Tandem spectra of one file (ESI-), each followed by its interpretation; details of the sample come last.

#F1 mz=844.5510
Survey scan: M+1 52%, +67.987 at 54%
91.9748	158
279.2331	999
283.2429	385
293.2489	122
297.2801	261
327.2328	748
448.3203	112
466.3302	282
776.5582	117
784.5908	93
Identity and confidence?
Best ion formula, uncertain: C46H80NNaO9P-. Another ion of the same compound would help confirm this. Elutes at 12.3 min. Collision energy 27.5.
Peaks: 297.2801 = C19H37O2-

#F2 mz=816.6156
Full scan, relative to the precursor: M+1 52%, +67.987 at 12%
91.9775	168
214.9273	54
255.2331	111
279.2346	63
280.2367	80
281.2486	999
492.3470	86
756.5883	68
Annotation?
Ion C45H87NO9P-, likely [M+HCOO]- of C44H86NO7P; structure open. A better scan would help confirm this. Elutes at 12.3 min. Collision energy 27.5.
Peaks: 756.5883 = C43H83NO7P- loss of C2H4O2; 492.3470 = C25H51NO6P-; 281.2486 = C18H33O2-; 279.2346 = C18H31O2-; 255.2331 = C16H31O2-

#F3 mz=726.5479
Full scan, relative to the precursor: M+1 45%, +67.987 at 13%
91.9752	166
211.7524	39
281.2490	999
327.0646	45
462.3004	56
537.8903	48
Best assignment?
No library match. Ranked ion formulas (unconfirmed): C41H77NO7P-, score 0.26. Elutes at 12.3 min. Collision energy 27.5.

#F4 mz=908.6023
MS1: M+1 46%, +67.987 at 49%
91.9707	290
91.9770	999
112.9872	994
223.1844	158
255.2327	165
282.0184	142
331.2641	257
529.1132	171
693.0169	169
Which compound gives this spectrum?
Best ion formula, uncertain: C50H87NO11P-. A better scan would help confirm this. Elutes at 12.4 min. Collision energy 27.5.
Peaks: 331.2641 = C22H35O2-; 282.0184 = C11H9NO6P-; 255.2327 = C16H31O2-; 112.9872 = C4HO4-

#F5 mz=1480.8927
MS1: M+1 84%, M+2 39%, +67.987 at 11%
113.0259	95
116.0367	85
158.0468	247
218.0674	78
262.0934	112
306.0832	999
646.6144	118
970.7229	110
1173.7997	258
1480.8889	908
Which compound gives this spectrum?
Best ion formula, uncertain: C73H130N3O27-. Elutes at 12.4 min. Collision energy 27.5.
Peaks: 1480.8889 = precursor; 306.0832 = C11H16NO9-; 262.0934 = C10H16NO7-; 218.0674 = C8H12NO6-; 158.0468 = C6H8NO4-; 116.0367 = C4H6NO3-; 113.0259 = C5H5O3-

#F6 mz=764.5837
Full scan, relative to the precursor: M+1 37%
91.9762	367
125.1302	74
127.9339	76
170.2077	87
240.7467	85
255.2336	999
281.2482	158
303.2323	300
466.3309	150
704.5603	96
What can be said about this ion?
The ion is C41H83NO9P-. A better scan would help confirm this. Elutes at 12.4 min. Collision energy 27.5.
Peaks: 704.5603 = C39H79NO7P- loss of C2H4O2; 466.3309 = C23H49NO6P-; 303.2323 = C20H31O2-; 281.2482 = C18H33O2-; 255.2336 = C16H31O2-

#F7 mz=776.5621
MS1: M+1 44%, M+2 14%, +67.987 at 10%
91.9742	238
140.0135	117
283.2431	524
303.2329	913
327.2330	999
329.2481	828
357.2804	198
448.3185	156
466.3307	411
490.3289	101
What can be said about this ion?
Likely the lipid PE O-40:6 (C45H80NO7P, [M-H]-). Elutes at 12.5 min. Collision energy 27.5.
Peaks: 490.3289 = C25H49NO6P-; 466.3307 = C23H49NO6P-; 448.3185 = C23H47NO5P-; 357.2804 = C24H37O2-; 329.2481 = C22H33O2-; 303.2329 = C20H31O2-; 283.2431 = C21H31-

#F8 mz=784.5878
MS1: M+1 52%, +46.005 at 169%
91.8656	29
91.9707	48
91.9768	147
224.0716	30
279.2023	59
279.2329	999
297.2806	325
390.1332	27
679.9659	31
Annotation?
Ion C44H83NO8P-, likely [M-H]- of C44H84NO8P; structure open. Likely class: Glycerophospholipids. Elutes at 12.5 min. Collision energy 27.5.
Peaks: 297.2806 = C19H37O2-; 279.2329 = C18H31O2-

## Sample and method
Organism or sample type: Mus musculus
Mass spectrometer: Thermo Q Exactive Orbitrap
Medium: control diet
Treatment: dimethyl fumarate
Material: blood plasma
This injection: sample source: Plasma; diet: ctrl; chromatography: Reversed phase; Thermo Acclaim C30 (150 x 2.1mm,3um)
Dataset: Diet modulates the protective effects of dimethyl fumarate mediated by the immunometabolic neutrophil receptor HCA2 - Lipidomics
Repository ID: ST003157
